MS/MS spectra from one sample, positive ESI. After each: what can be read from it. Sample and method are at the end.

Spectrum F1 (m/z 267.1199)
(81.070,4) "C6H9+"
(93.070,4) "C7H9+"
(95.086,4) "C7H11+"
(99.044,8) "C5H7O2+"
(105.034,6) "C7H5O+"
(107.086,5) "C8H11+"
(109.065,5) "C7H9O+"
(121.101,5)
(123.080,5)
(131.085,4) "C10H11+"
(135.080,4) "C9H11O+"
(145.101,5) "C11H13+"
(171.117,6)
(173.096,5) "C12H13O+ (loss of H7NaO4)"
(181.086,4) "C10H13O3+ (loss of C2H7NaO2)"
(189.127,6)
(191.107,8) "C12H15O2+ (loss of H5NaO3)"
(207.138,4)
(209.117,7) "C12H17O3+ (loss of H3NaO2)"
(231.138,10)
(249.148,11)
(267.120,100) "C12H20NaO5+ (precursor)"
ID: Likely formula C12H20O5 ([M+Na]+, ion C12H20NaO5+). tR 148 s.

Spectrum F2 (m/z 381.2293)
(71.049,4) "C4H7O+"
(81.070,4) "C6H9+"
(85.065,4) "C5H9O+"
(93.070,4) "C7H9+"
(95.049,5) "C6H7O+"
(95.086,4) "C7H11+"
(97.065,4) "C6H9O+"
(99.044,8) "C5H7O2+"
(107.086,5) "C8H11+"
(109.065,6) "C7H9O+"
(111.080,4) "C7H11O+"
(123.080,5)
(125.096,8)
(135.080,4) "C9H11O+"
(149.096,4) "C10H13O+"
(165.091,4) "C10H13O2+"
(227.128,4) "C12H19O4+"
(307.151,8)
(323.183,6)
(345.155,4)
(363.178,4)
(381.225,100) "C21H33O6+ (precursor)"
ID: Tentative composition C21H33O6+. tR 148 s.

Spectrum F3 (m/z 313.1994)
(71.049,56) "C4H7O+"
(81.070,33) "C6H9+"
(93.070,49) "C7H9+"
(95.086,68) "C7H11+"
(97.065,26) "C6H9O+"
(99.044,36) "C5H7O2+"
(107.086,43) "C8H11+"
(109.065,31) "C7H9O+"
(109.101,32) "C8H13+"
(111.080,27) "C7H11O+"
(121.101,34)
(123.080,29)
(125.060,51) "C7H9O2+"
(125.096,35)
(127.112,51) "C8H15O+"
(149.133,64) "C11H17+"
(155.107,36) "C9H15O2+"
(167.143,100) "C11H19O+"
(191.107,41)
(209.117,49) "C12H17O3+"
(259.169,28) "C17H23O2+ (loss of 3 H2O)"
(277.179,65) "C17H25O3+ (loss of 2 H2O)"
ID: Likely formula C17H28O5 ([M+H]+, ion C17H29O5+). tR 149 s.

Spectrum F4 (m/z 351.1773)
(99.044,3)
(109.065,4)
(235.094,100) "C11H16NaO4+"
(236.098,12)
(251.125,2)
(277.104,11) "C13H18NaO5+ (loss of C4H10O)"
(293.136,27) "C14H22NaO5+ (loss of C3H6O)"
(294.139,4)
(333.204,3)
(351.177,47) "C17H28NaO6+ (precursor)"
ID: Likely formula C17H28O6 ([M+Na]+, ion C17H28NaO6+). tR 150 s.

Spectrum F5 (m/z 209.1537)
(55.018,19) "C3H3O+"
(71.049,33) "C4H7O+"
(81.070,20) "C6H9+"
(83.049,27) "C5H7O+"
(93.070,48) "C7H9+"
(99.044,100) "C5H7O2+"
(99.080,70) "C6H11O+"
(105.070,21) "C8H9+"
(107.086,20) "C8H11+"
(109.065,51) "C7H9O+"
(109.101,73) "C8H13+"
(111.080,22) "C7H11O+ (loss of C6H10O)"
(127.075,29) "C7H11O2+ (loss of C6H10)"
(133.101,51) "C10H13+ (loss of C3H8O2)"
(145.101,41) "C11H13+ (loss of C2H8O2)"
(149.060,26)
(151.112,26) "C10H15O+ (loss of C3H6O)"
(153.091,66) "C9H13O2+ (loss of C4H8)"
(163.112,38) "C11H15O+ (loss of C2H6O)"
(173.132,22) "C13H17+ (loss of 2 H2O)"
(177.055,23)
(191.107,53)
ID: Likely formula C13H20O2 ([M+H]+, ion C13H21O2+). tR 150 s.

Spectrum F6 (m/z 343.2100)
(59.050,68) "C3H7O+"
(83.049,32) "C5H7O+"
(95.049,27) "C6H7O+"
(95.086,29) "C7H11+"
(97.065,28) "C6H9O+"
(99.044,51) "C5H7O2+"
(105.034,34) "C7H5O+"
(107.085,32) "C8H11+"
(109.065,36) "C7H9O+"
(111.080,27) "C7H11O+"
(123.080,29)
(125.096,34)
(127.075,74) "C7H11O2+"
(141.091,24) "C8H13O2+"
(153.091,29) "C9H13O2+"
(163.075,60) "C10H11O2+"
(163.112,32) "C11H15O+"
(181.049,100) "C9H9O4+"
(209.117,26) "C12H17O3+"
(291.158,25) "C17H23O4+ (loss of CH8O2)"
(307.190,35) "C18H27O4+ (loss of 2 H2O)"
(309.169,27) "C17H25O5+ (loss of CH6O)"
ID: Tentative composition C18H31O6+. tR 151 s.

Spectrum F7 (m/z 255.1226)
(71.049,2)
(99.044,3)
(105.033,19) "C7H5O+ benzoyl"
(141.091,2)
(149.060,100) "C9H9O2+"
(150.063,11)
(169.086,6) "C9H13O3+ (loss of C4H6O2)"
ID: Likely 2-[2-(2-hydroxyethoxy)ethoxy]ethyl benzoate, O=C(OCCOCCOCCO)c1ccccc1 (C13H18O5, [M+H]+). Class: Benzene and substituted derivatives. tR 152 s.
Ranked candidates for C13H18O5 [M+H]+: 2-[2-(2-hydroxyethoxy)ethoxy]ethyl benzoate, O=C(OCCOCCOCCO)c1ccccc1 (0.79) | not listed (0.21)

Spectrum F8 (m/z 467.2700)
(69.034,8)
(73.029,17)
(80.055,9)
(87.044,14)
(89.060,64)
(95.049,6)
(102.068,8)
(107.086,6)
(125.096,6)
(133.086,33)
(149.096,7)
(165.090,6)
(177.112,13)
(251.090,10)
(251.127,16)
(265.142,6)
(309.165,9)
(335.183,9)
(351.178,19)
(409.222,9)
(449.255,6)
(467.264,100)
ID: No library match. No formula scored well. Fragments with one fitting formula: 107.086 C8H11+, 89.060 C4H9O2+, 87.044 C4H7O2+, 73.029 C3H5O2+. Often a marker: 89.060 (polyethylene glycol unit); isomers are possible. tR 153 s.

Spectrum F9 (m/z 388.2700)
(59.050,73) "C3H7O+"
(81.070,45) "C6H9+"
(84.045,90)
(85.065,48) "C5H9O+"
(93.070,47) "C7H9+"
(95.086,47) "C7H11+"
(97.065,47) "C6H9O+"
(99.044,100) "C5H7O2+"
(107.086,66) "C8H11+"
(109.065,62) "C7H9O+"
(111.080,69) "C7H11O+"
(123.080,61)
(125.096,70)
(139.112,53) "C9H15O+"
(143.107,44) "C8H15O2+"
(163.112,44) "C11H15O+"
(165.091,44) "C10H13O2+"
(167.107,45) "C10H15O2+"
(183.102,74) "C10H15O3+"
(307.189,72) "C18H27O4+ (loss of C2H11NO2)"
(325.200,47) "C18H29O5+ (loss of C2H9NO)"
(388.271,64) "C20H38NO6+ (precursor)"
ID: Tentative composition C20H38NO6+. This ion alone may not settle the call. tR 153 s.

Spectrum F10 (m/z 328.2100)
(59.050,52) "C3H7O+"
(71.049,54) "C4H7O+"
(81.070,67) "C6H9+"
(93.070,66) "C7H9+"
(95.086,82) "C7H11+"
(97.065,55) "C6H9O+"
(99.044,96) "C5H7O2+"
(107.086,81) "C8H11+"
(109.065,61) "C7H9O+"
(109.101,55) "C8H13+"
(111.080,53) "C7H11O+"
(123.080,100)
(125.060,48) "C7H9O2+"
(125.096,91)
(127.075,53) "C7H11O2+"
(127.112,65) "C8H15O+"
(135.080,49) "C9H11O+"
(141.091,48) "C8H13O2+"
(153.091,50) "C9H13O2+"
(155.107,61) "C9H15O2+"
(183.102,65) "C10H15O3+"
(275.200,47)
ID: Tentative composition C17H30NO5+. This scan alone may not settle the call. tR 154 s.

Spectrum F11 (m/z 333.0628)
(81.070,13) "C6H9+"
(99.044,18) "C5H7O2+"
(105.034,14) "C7H5O+"
(107.086,24) "C8H11+"
(109.065,31) "C7H9O+"
(111.080,14) "C7H11O+"
(123.080,14)
(125.096,61)
(127.075,14) "C7H11O2+"
(127.112,14)
(137.060,16) "C8H9O2+"
(143.107,18)
(149.060,100) "C9H9O2+"
(150.063,15)
(155.107,16)
(167.070,15) "C9H11O3+"
(183.102,21) "C11H14NNa+•"
(269.175,20)
(279.195,43)
(297.206,19)
(299.185,14)
(333.063,93) "C12H14N4NaO4S+ (precursor)"
ID: [M+Na]+ of C12H14N4O4S; probably Sulfadimethoxine, COc1cc(NS(=O)(=O)c2ccc(N)cc2)nc(OC)n1 or a near isomer. This ion alone may not settle the call. tR 155 s.

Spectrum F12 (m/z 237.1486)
(71.049,19) "C4H7O+"
(81.070,12) "C6H9+"
(93.070,16) "C7H9+"
(95.086,17) "C7H11+"
(99.080,37) "C6H11O+"
(107.086,18) "C8H11+"
(109.065,18) "C7H9O+"
(119.086,10) "C9H11+"
(121.101,16)
(123.080,22)
(127.112,20) "C8H15O+"
(131.086,11) "C10H11+"
(139.075,95) "C8H11O2+ (loss of C6H10O)"
(149.096,28) "C10H13O+ (loss of C4H8O2)"
(150.091,84)
(151.075,62) "C9H11O2+ (loss of C5H10O)"
(168.102,32)
(173.133,10) "C13H17+ (loss of CH2O2 + H2O)"
(192.138,17)
(219.138,49) "C14H19O2+ (loss of H2O)"
(220.133,19)
(237.148,100) "C14H21O3+ (precursor)"
ID: Likely formula C14H20O3 ([M+H]+, ion C14H21O3+). tR 156 s.

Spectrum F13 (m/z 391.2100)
(59.050,21) "C3H7O+"
(71.050,5) "C4H7O+"
(71.086,5) "C5H11+"
(83.049,5) "C5H7O+"
(85.065,5) "C5H9O+"
(95.049,6) "C6H7O+"
(95.085,5) "C7H11+"
(99.044,10) "C5H7O2+"
(107.086,7) "C8H11+"
(109.065,6) "C7H9O+"
(109.101,5) "C8H13+"
(111.081,5) "C7H11O+"
(123.080,7)
(125.096,10)
(137.060,5) "C8H9O2+"
(137.096,5) "C9H13O+"
(149.023,21) "C8H5O3+"
(153.091,5) "C9H13O2+"
(167.070,6) "C9H11O3+"
(213.112,5) "C11H17O4+"
(373.199,9) "C20H30NaO5+ (loss of H2O)"
(391.211,100) "C20H32NaO6+ (precursor)"
ID: Tentative composition C20H32NaO6+. This scan alone may not settle the call. tR 156 s.

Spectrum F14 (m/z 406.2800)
(55.055,12) "C4H7+"
(59.050,71) "C3H7O+"
(71.050,9) "C4H7O+"
(81.070,10) "C6H9+"
(83.049,17) "C5H7O+"
(85.065,9) "C5H9O+"
(93.070,9) "C7H9+"
(95.049,10) "C6H7O+"
(95.086,9) "C7H11+"
(97.065,10) "C6H9O+"
(99.044,15) "C5H7O2+"
(101.060,19) "C5H9O2+"
(107.086,13) "C8H11+"
(109.065,13) "C7H9O+"
(111.080,12) "C7H11O+"
(123.080,16)
(125.096,17)
(149.096,10) "C10H13O+"
(151.075,10) "C9H11O2+"
(251.125,100)
(293.136,15)
(389.193,13)
ID: Likely formula C20H36O7 ([M+NH4]+, ion C20H40NO7+). This scan alone may not settle the call. tR 157 s.

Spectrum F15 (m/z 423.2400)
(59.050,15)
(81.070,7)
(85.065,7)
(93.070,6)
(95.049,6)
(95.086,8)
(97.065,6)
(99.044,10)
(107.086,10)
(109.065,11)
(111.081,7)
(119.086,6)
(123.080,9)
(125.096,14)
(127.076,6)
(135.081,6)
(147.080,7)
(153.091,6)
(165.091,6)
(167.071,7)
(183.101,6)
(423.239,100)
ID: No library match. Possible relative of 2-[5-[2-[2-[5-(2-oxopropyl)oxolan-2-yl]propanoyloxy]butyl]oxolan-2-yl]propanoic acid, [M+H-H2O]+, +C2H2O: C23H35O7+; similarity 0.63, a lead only. Ranked ion formulas (unconfirmed): C23H35O7+, score 0.45; C24H31N4O3+, score 0.17; C20H39O7S+, score 0.09. Fragments with one fitting formula: 119.086 C9H11+, 107.086 C8H11+, 95.086 C7H11+, 93.070 C7H9+, 81.070 C6H9+, 59.050 C3H7O+. tR 158 s.

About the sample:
Organism or sample type: Homo sapiens
Instrument: Q Exactive
Study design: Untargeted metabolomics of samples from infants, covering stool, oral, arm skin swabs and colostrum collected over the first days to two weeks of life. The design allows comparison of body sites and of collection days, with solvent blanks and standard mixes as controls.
Run details: method: C18 reverse phase, positive ESI, Q Exactive; material: arm skin swab; time: day 4; extract: ethanol-water (9:1)
